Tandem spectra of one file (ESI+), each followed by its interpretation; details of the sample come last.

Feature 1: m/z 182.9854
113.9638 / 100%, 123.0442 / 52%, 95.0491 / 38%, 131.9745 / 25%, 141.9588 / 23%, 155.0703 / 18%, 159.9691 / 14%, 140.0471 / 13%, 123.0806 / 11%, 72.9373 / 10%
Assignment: Likely iron adduct ion: FeC5H7N2O2+. RT = 2.6 min

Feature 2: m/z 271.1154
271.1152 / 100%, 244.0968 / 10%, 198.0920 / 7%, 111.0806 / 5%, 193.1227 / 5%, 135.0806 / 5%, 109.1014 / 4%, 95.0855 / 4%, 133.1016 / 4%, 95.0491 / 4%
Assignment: Fragments with one fitting formula: 135.0806 C9H11O+, 133.1016 C10H13+, 111.0806 C7H11O+, 109.1014 C8H13+, 95.0855 C7H11+, 95.0491 C6H7O+. RT = 2.6 min

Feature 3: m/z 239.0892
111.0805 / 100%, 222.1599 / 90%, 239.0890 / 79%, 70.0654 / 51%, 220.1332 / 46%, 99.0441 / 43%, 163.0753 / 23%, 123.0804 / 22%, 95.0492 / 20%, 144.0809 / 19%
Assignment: Fragments with one fitting formula: 144.0809 C10H10N+, 123.0804 C8H11O+, 111.0805 C7H11O+, 99.0441 C5H7O2+, 95.0492 C6H7O+, 70.0654 C4H8N+. Possible markers: 70.0654 (proline immonium). RT = 2.6 min

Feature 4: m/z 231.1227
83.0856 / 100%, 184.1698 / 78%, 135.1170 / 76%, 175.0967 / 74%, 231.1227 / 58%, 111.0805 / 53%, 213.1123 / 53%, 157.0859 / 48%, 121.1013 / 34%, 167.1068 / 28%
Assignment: Likely formula C11H18O5 ([M+H]+, ion C11H19O5+). RT = 2.6 min.
Structure candidates for C11H18O5 [M+H]+, most likely first: 8-(oxiran-2-ylmethoxy)-8-oxooctanoic acid, O=C(O)CCCCCCC(=O)OCC1CO1, p=0.20; other, p=0.80
Annotated peaks: m/z 231.1227 C11H19O5+ precursor; m/z 213.1123 C11H17O4+; m/z 175.0967 C8H15O4+; m/z 167.1068 C10H15O2+; m/z 157.0859 C8H13O3+; m/z 135.1170 C10H15+; m/z 121.1013 C9H13+; m/z 111.0805 C7H11O+; m/z 83.0856 C6H11+

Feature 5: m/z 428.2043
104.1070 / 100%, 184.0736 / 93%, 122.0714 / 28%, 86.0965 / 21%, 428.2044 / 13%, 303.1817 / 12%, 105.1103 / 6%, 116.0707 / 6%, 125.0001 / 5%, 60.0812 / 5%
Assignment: Probably LPC 9:1;O2, C17H34NO9P, as [M+H]+. RT = 2.6 min.
Annotated peaks: m/z 428.2044 C17H35NO9P+ precursor; m/z 184.0736 C5H15NO4P+; m/z 125.0001 C2H6O4P+; m/z 116.0707 C5H10NO2+; m/z 104.1070 C5H14NO+; m/z 86.0965 C5H12N+; m/z 60.0812 C3H10N+

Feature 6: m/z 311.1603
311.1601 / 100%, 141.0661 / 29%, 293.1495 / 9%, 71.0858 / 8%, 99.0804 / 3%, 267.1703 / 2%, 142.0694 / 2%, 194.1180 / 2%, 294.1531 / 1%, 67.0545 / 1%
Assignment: Likely formula C15H19NO5 ([M+NH4]+, ion C15H23N2O5+). Class: Carboxylic acids and derivatives. A better scan would help confirm this. RT = 2.6 min.
Structure candidates for C15H19NO5 [M+NH4]+, most likely first: 2-(2-phenylbutanoylamino)pentanedioic acid, CCC(C(=O)NC(CCC(=O)O)C(=O)O)c1ccccc1, p=0.13; 2-(4-phenylbutanoylamino)pentanedioic acid, O=C(O)CCC(NC(=O)CCCc1ccccc1)C(=O)O, p=0.10; other, p=0.77
Annotated peaks: m/z 311.1601 C15H23N2O5+ precursor; m/z 293.1495 C15H21N2O4+; m/z 267.1703 C14H23N2O3+; m/z 194.1180 C11H16NO2+; m/z 141.0661 C6H9N2O2+; m/z 99.0804 C6H11O+; m/z 71.0858 C5H11+

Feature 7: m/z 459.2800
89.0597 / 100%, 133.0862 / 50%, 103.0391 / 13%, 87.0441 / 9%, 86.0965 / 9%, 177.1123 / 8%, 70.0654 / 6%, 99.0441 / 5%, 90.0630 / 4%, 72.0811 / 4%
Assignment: Likely decaethylene glycol, OCCOCCOCCOCCOCCOCCOCCOCCOCCOCCO (C20H42O11, [M+H]+). Class: Organooxygen compounds. RT = 2.6 min.
Structure candidates for C20H42O11 [M+H]+, most likely first: decaethylene glycol, OCCOCCOCCOCCOCCOCCOCCOCCOCCOCCO, p=0.77; other, p=0.23
Annotated peaks: m/z 177.1123 C8H17O4+ from *CCOCCOCCOCCO; m/z 133.0862 C6H13O3+ from *CCOCCOCCO; m/z 103.0391 C4H7O3+; m/z 99.0441 C5H7O2+; m/z 89.0597 C4H9O2+ from *CCOCCO; m/z 87.0441 C4H7O2+

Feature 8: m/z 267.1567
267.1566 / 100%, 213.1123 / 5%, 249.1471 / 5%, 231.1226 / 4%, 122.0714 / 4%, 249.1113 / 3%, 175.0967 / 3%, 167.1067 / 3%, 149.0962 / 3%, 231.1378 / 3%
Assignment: Likely formula C13H24O4 ([M+Na]+, ion C13H24NaO4+). A better scan would help confirm this. RT = 2.6 min.
Annotated peaks: m/z 267.1566 C13H24NaO4+ precursor; m/z 249.1471 C13H22NaO3+; m/z 175.0967 C8H15O4+; m/z 167.1067 C10H15O2+; m/z 149.0962 C10H13O+
